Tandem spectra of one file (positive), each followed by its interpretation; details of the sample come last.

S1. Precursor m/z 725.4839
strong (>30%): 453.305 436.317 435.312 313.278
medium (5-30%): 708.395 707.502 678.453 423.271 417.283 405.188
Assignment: Main product ions: 453.305 C22H45O9+, 435.312 C26H43O5+, 417.283 C22H41O7+. Tentatively Nigericin, COC1CC(CC2CCC(C)C(C(C)C(=O)O)O2)OC2(OC(C)(C3CCC(C)(C4OC(C5OC(O)(CO)C(C)CC5C)CC4C)O3)CC2C)C1C (C40H68O11, [M+H]+). Estimated probability 0.56. Elutes at 746 s.
Possible structures for C40H68O11 [M+H]+ (probability): Nigericin, COC1CC(CC2CCC(C)C(C(C)C(=O)O)O2)OC2(OC(C)(C3CCC(C)(C4OC(C5OC(O)(CO)C(C)CC5C)CC4C)O3)CC2C)C1C, p=0.56; none of these, p=0.44

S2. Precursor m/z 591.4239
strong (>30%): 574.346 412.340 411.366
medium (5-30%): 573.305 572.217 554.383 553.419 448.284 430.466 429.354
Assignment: Best ion formula, uncertain: C35H59O7+. Elutes at 772 s.

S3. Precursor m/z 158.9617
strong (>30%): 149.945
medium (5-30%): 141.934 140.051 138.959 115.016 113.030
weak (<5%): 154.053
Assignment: Reads as inorganic or metal-containing ion. Estimated probability 0.65. Elutes at 1115 s.

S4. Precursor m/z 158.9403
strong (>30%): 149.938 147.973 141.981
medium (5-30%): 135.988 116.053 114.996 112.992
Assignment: Reads as inorganic or metal-containing ion. Estimated probability 0.65. Elutes at 1123 s.

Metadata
Organism or sample type: Fungi
MS platform: amaZon X
Preparation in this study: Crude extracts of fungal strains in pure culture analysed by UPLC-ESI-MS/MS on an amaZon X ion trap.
Sample: method: UPLC-ESI-MS/MS, amaZon X; setting: root endosphere isolate; material: crude extract of pure fungal culture
Study: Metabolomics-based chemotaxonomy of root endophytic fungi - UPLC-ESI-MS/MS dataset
